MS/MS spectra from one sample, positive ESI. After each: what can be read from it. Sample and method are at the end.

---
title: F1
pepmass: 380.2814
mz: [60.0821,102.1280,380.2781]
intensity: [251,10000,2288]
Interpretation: Fragments with one fitting formula: 102.1280 C6H16N+. Candidate ion formulas, none certain: C22H38NO4+ 0.29. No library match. tR 523 s.

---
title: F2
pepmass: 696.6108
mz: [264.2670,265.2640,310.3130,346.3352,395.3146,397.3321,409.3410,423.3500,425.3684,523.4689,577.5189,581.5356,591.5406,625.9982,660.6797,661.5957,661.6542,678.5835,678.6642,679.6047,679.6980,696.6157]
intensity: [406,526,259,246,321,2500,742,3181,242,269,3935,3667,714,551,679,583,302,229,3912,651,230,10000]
assignment: ["C18H34N+",null,null,null,"C24H43O4+","C24H45O4+",null,null,null,"C33H63O4+","C37H69O4+",null,"C41H69NO+•",null,null,null,null,null,null,null,null,"C42H82NO6+ (precursor)"]
Interpretation: Composition C42H82NO6+; not identified further. Likely class: Glycerolipids. A better scan would help confirm this. (p = 0.94). tR 544 s.

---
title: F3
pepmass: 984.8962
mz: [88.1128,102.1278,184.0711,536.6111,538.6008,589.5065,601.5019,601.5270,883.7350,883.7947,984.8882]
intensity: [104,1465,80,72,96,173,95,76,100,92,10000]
assignment: [null,null,null,null,null,"C37H67NO4+•",null,null,null,null,"C63H118NO6+ (precursor)"]
Interpretation: Tentative composition C63H118NO6+. Likely class: Glycerolipids. (p = 0.87). tR 629 s.

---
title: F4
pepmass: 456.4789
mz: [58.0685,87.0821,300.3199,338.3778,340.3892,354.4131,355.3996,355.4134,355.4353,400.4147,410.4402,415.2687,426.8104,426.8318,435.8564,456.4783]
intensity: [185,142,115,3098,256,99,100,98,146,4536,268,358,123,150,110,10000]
assignment: [null,null,null,"C23H48N+",null,null,null,null,null,"C25H54NO2+ (C4H8 lost)",null,null,null,null,null,"C29H62NO2+ (precursor)"]
Interpretation: Tentative composition C29H62NO2+. A better scan would help confirm this. (p = 0.89). tR 519 s.

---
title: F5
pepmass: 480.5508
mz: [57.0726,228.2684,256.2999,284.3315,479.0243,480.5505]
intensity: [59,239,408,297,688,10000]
assignment: [null,"C15H34N+","C17H38N+","C19H42N+",null,"C33H70N+ (precursor)"]
Interpretation: Composition C33H70N+; not identified further. Likely class: Organonitrogen compounds. (p = 0.92). tR 569 s.
Structure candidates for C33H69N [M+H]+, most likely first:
N-hexadecyl-N-methylhexadecan-1-amine, CCCCCCCCCCCCCCCCN(C)CCCCCCCCCCCCCCCC 43%
N-methyl-N-tetradecyloctadecan-1-amine, CCCCCCCCCCCCCCCCCCN(C)CCCCCCCCCCCCCC 6%
not listed 51%

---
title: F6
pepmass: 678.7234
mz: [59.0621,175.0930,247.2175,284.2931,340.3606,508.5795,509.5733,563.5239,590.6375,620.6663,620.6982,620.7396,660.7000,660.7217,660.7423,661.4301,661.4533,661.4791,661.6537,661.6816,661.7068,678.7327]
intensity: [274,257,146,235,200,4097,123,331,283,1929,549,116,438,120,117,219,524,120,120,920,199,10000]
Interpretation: Likely inorganic or metal-containing ion. (p = 0.80). tR 597 s.

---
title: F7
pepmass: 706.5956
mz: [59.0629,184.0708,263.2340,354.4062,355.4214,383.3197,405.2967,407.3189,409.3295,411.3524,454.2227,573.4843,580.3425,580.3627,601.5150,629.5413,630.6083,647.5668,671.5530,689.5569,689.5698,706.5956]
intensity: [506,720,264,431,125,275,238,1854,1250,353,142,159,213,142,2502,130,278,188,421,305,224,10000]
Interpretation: Tentative composition C43H80NO6+. A better scan would help confirm this. tR 519 s.

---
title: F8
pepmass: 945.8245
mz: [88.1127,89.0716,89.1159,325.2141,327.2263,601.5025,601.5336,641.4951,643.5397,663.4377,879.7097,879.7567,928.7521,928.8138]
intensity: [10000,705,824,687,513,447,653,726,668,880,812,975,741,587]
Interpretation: Fragments with one fitting formula: 89.0716 C3H9N2O+, 88.1127 C5H14N+. No formula scored well. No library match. tR 629 s.

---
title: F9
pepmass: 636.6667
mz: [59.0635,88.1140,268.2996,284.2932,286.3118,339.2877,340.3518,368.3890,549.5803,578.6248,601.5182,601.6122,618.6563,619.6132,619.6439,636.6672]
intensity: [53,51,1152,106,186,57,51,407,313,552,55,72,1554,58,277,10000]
assignment: [null,null,"C18H38N+","C18H38NO+","C18H40NO+",null,null,"C24H50NO+",null,"C39H80NO+ (C3H6O lost)",null,null,"C42H84NO+ (H2O lost)",null,null,"C42H86NO2+ (precursor)"]
Interpretation: Tentatively N-[(2S,3R)-3-hydroxyoctadecan-2-yl]tetracosanamide, CCCCCCCCCCCCCCCCCCCCCCCC(=O)NC(C)C(O)CCCCCCCCCCCCCCC or a related isomer (C42H85NO2, [M+H]+). (p = 0.51). tR 561 s.
Structure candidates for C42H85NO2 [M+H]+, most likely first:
N-[(2S,3R)-3-hydroxyoctadecan-2-yl]tetracosanamide, CCCCCCCCCCCCCCCCCCCCCCCC(=O)NC(C)C(O)CCCCCCCCCCCCCCC 51%
N-(1-hydroxyoctadecan-2-yl)tetracosanamide, CCCCCCCCCCCCCCCCCCCCCCCC(=O)NC(CO)CCCCCCCCCCCCCCCC 5%
not listed 44%

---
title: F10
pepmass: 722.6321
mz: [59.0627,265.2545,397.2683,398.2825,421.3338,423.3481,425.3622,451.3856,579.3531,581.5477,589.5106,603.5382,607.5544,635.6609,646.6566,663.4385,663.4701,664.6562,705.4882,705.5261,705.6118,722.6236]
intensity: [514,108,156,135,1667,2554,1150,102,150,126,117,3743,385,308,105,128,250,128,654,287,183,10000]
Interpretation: No formula scored well. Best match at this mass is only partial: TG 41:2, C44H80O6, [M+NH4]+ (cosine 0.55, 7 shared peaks). tR 547 s.

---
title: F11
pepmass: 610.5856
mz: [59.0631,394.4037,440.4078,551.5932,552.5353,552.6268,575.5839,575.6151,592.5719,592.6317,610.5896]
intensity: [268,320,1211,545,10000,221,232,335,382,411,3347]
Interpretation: Likely inorganic or metal-containing ion. (p = 0.65). tR 541 s.

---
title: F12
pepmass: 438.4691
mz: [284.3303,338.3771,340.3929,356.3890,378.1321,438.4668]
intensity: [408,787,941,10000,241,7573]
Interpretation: Candidate ion formulas, none certain: C29H60NO+ 0.52. Top candidate: [M+H]+ of C29H59NO. Under C29H60NO+: peaks explained: 356.3890 C23H50NO+, 340.3929 C23H50N+, 338.3771 C23H48N+, 284.3303 C19H42N+. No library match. tR 556 s.

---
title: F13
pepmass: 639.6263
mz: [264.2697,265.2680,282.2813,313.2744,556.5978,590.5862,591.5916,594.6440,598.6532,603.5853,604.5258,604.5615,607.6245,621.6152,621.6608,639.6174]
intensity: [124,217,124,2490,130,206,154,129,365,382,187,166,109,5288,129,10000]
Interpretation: Mass differences fit H2O to 621.6152. Candidate ion formulas, none certain: C41H83O4+ 0.93. Top candidate: [M+H]+ of C41H82O4. Under C41H83O4+: assigned ions: 621.6152 C41H81O3+, 313.2744 C19H37O3+. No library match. tR 576 s.

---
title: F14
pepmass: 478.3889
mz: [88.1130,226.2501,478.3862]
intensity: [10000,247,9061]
assignment: ["C5H14N+",null,"C29H52NO4+ (precursor)"]
Interpretation: Tentative composition C29H52NO4+. Likely class: Steroids and steroid derivatives. A better scan would help confirm this. (p = 0.86). tR 543 s.

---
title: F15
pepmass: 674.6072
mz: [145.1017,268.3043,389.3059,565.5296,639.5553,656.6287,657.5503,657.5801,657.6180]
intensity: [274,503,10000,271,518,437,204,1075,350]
assignment: [null,null,"C25H41O3+",null,null,null,null,"C43H77O4+ (NH3 lost)",null]
Interpretation: Likely formula C43H76O4 ([M+NH4]+, ion C43H80NO4+). Likely class: Glycerolipids. (p = 0.96). tR 529 s.

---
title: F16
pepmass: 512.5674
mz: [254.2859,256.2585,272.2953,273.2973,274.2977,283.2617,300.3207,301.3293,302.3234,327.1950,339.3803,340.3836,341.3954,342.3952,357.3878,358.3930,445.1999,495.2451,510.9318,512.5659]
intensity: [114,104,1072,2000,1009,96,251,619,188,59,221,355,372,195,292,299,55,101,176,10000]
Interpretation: Tentative composition C34H72NO+. The selected precursor is its M+2 isotope peak. tR 627 s.

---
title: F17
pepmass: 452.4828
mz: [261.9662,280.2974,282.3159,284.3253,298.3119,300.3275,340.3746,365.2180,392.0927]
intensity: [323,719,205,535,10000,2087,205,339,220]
assignment: [null,null,null,null,"C19H40NO+","C19H42NO+",null,null,null]
Interpretation: Tentative composition C30H62NO+. A better scan would help confirm this. (p = 0.78). tR 581 s.

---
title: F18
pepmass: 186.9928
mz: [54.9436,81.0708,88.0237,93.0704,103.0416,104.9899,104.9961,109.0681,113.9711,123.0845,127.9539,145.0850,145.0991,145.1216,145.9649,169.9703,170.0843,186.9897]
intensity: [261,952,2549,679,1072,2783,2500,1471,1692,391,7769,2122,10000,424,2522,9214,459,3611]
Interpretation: No formula scored well. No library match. tR 584 s.

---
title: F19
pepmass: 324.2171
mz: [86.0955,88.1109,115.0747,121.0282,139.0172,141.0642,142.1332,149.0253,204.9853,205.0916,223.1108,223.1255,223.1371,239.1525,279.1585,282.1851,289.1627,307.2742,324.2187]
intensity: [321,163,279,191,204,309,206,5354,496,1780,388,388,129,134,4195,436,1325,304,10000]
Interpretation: Tentative composition C18H30NO4+. This spectrum alone may not be enough to confirm it. tR 526 s.

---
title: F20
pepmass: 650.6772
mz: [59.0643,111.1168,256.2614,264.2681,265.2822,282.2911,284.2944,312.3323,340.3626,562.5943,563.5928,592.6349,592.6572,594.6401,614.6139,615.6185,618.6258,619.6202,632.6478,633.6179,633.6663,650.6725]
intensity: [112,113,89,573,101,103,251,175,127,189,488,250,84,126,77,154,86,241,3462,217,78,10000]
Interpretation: Candidate ion formulas, none certain: C43H88NO2+ 0.31. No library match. tR 549 s.

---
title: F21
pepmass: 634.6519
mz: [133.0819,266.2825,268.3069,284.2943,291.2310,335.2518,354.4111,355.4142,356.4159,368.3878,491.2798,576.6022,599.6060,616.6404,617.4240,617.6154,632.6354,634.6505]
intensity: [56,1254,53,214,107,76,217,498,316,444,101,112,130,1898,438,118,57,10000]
assignment: [null,"C18H36N+",null,"C18H38NO+",null,null,"C24H52N+",null,null,"C24H50NO+",null,null,null,"C42H82NO+ (H2O lost)",null,null,null,"C42H84NO2+ (precursor)"]
Interpretation: Composition C42H84NO2+; not identified further. (p = 1.00). tR 544 s.
Structure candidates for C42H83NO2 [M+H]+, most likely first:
N-[(E,2S,3R)-3-hydroxyoctadec-4-en-2-yl]tetracosanamide, CCCCCCCCCCCCCC=CC(O)C(C)NC(=O)CCCCCCCCCCCCCCCCCCCCCCC 30%
not listed 70%

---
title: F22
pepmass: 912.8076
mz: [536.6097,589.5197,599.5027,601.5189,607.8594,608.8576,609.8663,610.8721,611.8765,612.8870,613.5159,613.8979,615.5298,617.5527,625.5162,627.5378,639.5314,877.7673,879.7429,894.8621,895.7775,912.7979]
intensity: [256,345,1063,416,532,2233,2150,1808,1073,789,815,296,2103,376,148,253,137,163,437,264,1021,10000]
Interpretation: Tentative composition C58H106NO6+. tR 623 s.

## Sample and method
Source: Mus musculus
Material: dorsal root ganglia
Treatment: high-fat diet
Strain: C57BL/6
Time: 24 weeks of age
Title: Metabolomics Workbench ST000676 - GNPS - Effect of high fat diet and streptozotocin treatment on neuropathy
